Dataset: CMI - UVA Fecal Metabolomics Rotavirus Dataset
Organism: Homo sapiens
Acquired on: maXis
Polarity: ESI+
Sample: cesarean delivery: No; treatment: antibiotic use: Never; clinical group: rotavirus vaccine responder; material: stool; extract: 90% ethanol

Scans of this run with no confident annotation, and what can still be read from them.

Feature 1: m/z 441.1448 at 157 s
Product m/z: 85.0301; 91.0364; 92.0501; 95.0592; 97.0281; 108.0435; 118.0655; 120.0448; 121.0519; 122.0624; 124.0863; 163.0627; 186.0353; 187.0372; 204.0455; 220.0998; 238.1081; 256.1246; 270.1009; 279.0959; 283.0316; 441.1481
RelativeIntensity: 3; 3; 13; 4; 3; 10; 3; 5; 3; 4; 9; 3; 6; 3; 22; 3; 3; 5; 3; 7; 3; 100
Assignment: Assigned ions: 283.0316 C9H7N4O7+, 121.0519 C5H5N4+, 120.0448 C7H6NO+, 92.0501 C6H6N+. Tentative composition C18H25N4O7S+. (p = 0.58).
Structure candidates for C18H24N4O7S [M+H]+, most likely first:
- Cc1cc(C)nc(NS(=O)(=O)c2ccc(NC3OC(CO)C(O)C(O)C3O)cc2)n1, p=38%
- something else, p=62%

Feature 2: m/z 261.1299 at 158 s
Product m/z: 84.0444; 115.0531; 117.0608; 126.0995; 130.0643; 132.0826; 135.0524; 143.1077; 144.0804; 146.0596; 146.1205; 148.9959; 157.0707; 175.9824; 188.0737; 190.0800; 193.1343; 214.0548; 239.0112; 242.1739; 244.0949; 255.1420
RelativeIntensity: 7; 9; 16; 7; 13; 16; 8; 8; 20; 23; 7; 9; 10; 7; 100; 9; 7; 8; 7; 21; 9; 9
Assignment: No annotation.

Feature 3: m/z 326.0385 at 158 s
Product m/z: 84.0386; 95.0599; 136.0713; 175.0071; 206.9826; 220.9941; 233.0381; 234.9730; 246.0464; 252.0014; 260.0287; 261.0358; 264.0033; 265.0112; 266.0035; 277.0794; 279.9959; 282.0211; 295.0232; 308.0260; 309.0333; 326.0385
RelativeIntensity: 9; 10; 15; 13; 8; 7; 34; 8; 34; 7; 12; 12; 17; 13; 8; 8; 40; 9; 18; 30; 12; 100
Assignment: Main product ions: 279.9959 C9H6N5O2S2+, 260.0287 C7H10N5O2S2+, 252.0014 C8H6N5OS2+, 246.0464 C10H8N5OS+, 95.0599 C5H7N2+. [M+H]+ of C11H11N5O3S2, probably Urothion, CSc1c(C(O)CO)sc2nc3nc(N)[nH]c(=O)c3nc12.

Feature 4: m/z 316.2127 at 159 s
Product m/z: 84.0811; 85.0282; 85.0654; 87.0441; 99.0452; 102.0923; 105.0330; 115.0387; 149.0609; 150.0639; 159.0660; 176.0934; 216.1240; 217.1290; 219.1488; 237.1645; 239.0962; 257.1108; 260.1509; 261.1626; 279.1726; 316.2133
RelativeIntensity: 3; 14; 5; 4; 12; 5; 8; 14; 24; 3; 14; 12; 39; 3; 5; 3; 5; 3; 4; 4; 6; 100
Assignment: Peaks explained: 216.1240 C10H18NO4+, 159.0660 C7H11O4+, 149.0609 C9H9O2+, 115.0387 C5H7O3+. Tentatively COC(=O)CCC(=O)OCCN1C(C)(C)CC(O)CC1(C)C or a related isomer (C16H29NO5, [M+H]+). (p = 0.52).
Structure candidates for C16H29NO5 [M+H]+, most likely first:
- COC(=O)CCC(=O)OCCN1C(C)(C)CC(O)CC1(C)C, p=41%
- C=C(CC(=O)OC)OOCCN1C(C)(C)CC(O)CC1(C)C, p=7%
- COC(=O)CCC(=O)OCCN1C(C)(C)CCC(O)C1(C)C, p=5%
- something else, p=47%

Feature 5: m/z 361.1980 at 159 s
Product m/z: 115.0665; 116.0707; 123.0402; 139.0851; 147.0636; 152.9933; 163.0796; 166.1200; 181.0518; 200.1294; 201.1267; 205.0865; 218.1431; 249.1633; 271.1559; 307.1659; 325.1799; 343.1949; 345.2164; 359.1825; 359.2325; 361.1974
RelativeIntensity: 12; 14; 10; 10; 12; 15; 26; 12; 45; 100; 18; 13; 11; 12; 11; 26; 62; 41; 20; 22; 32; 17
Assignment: Tentative composition C16H29N2O7+. This scan alone may not settle the call.

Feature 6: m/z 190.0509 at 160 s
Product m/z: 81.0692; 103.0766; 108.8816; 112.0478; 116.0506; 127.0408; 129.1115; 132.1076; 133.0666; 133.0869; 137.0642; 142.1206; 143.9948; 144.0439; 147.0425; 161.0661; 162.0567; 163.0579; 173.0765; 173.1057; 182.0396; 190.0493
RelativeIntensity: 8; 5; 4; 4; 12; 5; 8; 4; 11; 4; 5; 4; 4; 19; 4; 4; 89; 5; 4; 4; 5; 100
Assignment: C10H8NO3+; most likely C10H7NO3 as [M+H]+. No structure assigned.

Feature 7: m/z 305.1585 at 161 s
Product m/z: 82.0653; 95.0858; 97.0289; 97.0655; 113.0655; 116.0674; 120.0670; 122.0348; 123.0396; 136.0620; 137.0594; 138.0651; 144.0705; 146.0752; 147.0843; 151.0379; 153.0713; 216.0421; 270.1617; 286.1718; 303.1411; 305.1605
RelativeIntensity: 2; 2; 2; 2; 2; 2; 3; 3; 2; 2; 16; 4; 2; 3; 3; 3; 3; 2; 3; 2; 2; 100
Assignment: By mass alone: 122.0348 C5H4N3O+, 97.0655 C6H9O+, 82.0653 C5H8N+.

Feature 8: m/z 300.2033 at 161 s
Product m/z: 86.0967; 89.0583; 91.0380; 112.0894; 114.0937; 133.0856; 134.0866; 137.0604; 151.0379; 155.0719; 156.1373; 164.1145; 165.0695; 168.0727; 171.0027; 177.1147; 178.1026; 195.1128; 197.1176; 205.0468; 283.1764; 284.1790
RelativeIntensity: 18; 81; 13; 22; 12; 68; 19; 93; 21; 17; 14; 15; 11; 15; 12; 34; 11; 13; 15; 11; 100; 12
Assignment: The ion is C12H30NO7+. This scan alone may not settle the call.

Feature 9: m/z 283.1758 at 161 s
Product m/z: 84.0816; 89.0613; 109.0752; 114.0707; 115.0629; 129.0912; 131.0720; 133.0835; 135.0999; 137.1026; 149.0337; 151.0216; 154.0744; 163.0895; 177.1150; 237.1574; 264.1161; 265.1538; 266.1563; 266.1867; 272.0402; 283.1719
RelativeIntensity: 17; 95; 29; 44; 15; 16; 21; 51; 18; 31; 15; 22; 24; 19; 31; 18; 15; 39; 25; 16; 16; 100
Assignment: By mass alone: 84.0816 C5H10N+. Often a marker: 84.0816 (lysine or pipecolate immonium); isomers are possible.

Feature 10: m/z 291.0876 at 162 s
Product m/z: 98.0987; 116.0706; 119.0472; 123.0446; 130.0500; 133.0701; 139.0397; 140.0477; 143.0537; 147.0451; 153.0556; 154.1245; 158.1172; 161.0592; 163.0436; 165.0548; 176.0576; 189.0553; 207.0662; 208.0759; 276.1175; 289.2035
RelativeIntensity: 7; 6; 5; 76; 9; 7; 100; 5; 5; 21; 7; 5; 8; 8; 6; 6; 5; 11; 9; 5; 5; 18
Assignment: Peaks explained: 207.0662 C11H11O4+, 189.0553 C11H9O3+, 153.0556 C8H9O3+, 147.0451 C9H7O2+, 139.0397 C7H7O3+, 123.0446 C7H7O2+. [M+H]+ of C15H14O6, probably epicatechin, Oc1cc(O)c2c(c1)OC(c1ccc(O)c(O)c1)C(O)C2. Class: Flavonoids. (p = 0.78).
Structure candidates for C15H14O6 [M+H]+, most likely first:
- epicatechin, Oc1cc(O)c2c(c1)OC(c1ccc(O)c(O)c1)C(O)C2, p=78%
- something else, p=22%

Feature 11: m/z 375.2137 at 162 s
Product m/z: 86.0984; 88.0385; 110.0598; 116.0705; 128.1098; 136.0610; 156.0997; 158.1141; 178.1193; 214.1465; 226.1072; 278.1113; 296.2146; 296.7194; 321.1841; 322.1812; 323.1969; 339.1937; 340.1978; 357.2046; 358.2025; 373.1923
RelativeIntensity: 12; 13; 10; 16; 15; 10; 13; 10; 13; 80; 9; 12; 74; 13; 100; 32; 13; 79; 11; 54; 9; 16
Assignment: The ion is C17H31N2O7+. This scan alone may not settle the call.

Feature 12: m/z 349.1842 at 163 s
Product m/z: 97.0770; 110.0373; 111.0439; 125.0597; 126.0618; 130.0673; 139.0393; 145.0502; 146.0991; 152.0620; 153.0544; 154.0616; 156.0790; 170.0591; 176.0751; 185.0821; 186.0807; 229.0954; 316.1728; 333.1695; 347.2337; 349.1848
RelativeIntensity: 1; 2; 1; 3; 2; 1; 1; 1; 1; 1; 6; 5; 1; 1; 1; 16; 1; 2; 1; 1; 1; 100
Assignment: [M+Na]+ of C14H30O8, probably heptaethylene glycol, OCCOCCOCCOCCOCCOCCOCCO. Class: Organooxygen compounds. Another ion of the same compound would help confirm this. (p = 0.88)

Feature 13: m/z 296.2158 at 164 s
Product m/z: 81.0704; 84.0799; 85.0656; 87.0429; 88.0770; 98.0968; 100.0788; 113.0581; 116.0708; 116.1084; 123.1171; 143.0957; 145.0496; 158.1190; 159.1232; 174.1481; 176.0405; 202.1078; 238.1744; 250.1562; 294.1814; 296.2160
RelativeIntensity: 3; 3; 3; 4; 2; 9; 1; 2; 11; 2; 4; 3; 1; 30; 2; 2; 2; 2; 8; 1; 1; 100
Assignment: By mass alone: 123.1171 C9H15+, 98.0968 C6H12N+, 85.0656 C5H9O+.

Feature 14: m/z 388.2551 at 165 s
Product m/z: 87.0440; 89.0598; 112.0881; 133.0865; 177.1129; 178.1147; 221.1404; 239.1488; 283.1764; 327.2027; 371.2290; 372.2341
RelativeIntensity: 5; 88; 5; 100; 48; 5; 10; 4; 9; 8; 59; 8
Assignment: Fragments: 371.2290 C16H35O9+, 327.2027 C14H31O8+, 283.1764 C12H27O7+, 177.1129 C8H17O4+, 133.0865 C6H13O3+, 89.0598 C4H9O2+. [M+NH4]+ of C16H34O9, probably Octaethylene glycol, OCCOCCOCCOCCOCCOCCOCCOCCO. Class: Organooxygen compounds. (p = 0.89).
Structure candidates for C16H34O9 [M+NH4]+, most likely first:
- Octaethylene glycol, OCCOCCOCCOCCOCCOCCOCCOCCO, p=89%
- something else, p=11%

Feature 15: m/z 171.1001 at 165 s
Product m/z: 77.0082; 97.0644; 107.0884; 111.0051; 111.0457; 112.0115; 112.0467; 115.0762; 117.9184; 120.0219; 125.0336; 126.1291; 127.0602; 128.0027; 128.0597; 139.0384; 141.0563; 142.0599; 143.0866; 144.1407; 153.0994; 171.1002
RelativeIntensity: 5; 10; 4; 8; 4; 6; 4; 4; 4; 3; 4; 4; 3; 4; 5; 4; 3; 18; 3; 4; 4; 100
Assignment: Fragments: 115.0762 C6H11O2+, 97.0644 C6H9O+. Tentative composition C7H16NaO3+.

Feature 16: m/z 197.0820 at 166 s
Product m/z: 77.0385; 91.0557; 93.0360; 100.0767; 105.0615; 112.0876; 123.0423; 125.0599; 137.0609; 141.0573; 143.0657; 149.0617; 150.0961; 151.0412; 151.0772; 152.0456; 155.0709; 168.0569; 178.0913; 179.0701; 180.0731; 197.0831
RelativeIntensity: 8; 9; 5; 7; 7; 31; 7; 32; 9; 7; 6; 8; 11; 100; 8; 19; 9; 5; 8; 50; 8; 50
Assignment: Peaks explained: 179.0701 C10H11O3+, 155.0709 C8H11O3+, 125.0599 C7H9O2+. C10H13O4+; most likely C10H12O4 as [M+H]+. No structure assigned.

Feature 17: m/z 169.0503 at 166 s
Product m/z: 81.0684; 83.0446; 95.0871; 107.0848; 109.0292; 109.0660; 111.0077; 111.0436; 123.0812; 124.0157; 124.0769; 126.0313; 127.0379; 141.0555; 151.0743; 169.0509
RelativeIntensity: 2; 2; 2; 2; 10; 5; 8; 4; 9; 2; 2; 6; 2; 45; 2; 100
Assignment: C8H9O4+; most likely C8H8O4 as [M+H]+. No structure assigned. This scan alone may not settle the call. (p = 0.84).
Structure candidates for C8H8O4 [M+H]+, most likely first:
- 2,6-Dimethoxyquinone, COC1=CC(=O)C=C(OC)C1=O, p=9%
- 2-hydroxy-5-methoxy-3-methylcyclohexa-2,5-diene-1,4-dione, COC1=CC(=O)C(O)=C(C)C1=O, p=8%
- 3-methoxy-6-methylcyclohex-5-ene-1,2,4-trione, COC1C(=O)C=C(C)C(=O)C1=O, p=5%
- something else, p=78%

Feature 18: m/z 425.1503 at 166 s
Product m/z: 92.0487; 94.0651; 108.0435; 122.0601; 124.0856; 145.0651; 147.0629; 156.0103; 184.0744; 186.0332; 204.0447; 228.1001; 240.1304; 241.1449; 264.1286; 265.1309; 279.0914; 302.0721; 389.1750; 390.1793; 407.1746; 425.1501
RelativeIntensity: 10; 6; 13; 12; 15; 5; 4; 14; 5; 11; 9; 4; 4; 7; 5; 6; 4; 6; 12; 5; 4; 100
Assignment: Losses from the precursor: C6H10O4 to 279.0914. By mass alone: 94.0651 C6H8N+.

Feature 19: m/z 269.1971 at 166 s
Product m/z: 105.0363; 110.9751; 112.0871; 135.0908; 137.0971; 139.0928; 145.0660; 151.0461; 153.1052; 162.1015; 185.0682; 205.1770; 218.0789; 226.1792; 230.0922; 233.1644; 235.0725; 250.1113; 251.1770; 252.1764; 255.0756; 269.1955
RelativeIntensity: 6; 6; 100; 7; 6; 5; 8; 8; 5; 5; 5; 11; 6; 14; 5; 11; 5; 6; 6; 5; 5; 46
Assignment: By mass alone: 112.0871 C5H10N3+.

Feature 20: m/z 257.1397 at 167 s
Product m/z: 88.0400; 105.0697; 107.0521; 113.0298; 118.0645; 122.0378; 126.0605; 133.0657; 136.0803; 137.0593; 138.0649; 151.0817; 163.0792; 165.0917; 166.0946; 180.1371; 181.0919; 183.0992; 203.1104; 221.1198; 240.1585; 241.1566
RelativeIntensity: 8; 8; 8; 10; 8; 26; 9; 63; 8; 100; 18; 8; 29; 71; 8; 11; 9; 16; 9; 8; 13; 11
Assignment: Tentative composition C13H21O5+. (p = 0.82)

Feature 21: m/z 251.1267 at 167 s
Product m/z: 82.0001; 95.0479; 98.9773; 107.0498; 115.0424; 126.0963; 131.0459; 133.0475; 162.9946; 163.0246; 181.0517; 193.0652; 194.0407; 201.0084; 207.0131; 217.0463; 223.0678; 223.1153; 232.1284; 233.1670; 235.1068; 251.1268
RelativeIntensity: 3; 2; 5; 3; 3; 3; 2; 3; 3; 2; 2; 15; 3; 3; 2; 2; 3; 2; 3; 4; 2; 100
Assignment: Tentative composition C12H20NaO4+. This scan alone may not settle the call.

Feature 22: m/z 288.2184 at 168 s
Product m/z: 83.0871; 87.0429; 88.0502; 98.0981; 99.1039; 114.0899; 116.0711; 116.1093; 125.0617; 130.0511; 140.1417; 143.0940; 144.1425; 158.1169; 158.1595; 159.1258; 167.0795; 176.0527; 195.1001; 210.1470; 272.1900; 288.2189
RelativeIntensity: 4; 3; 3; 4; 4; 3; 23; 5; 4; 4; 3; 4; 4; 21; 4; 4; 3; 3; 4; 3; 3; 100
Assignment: Assigned ions: 130.0511 C5H8NO3+, 116.0711 C5H10NO2+. Tentative composition C15H30NO4+.
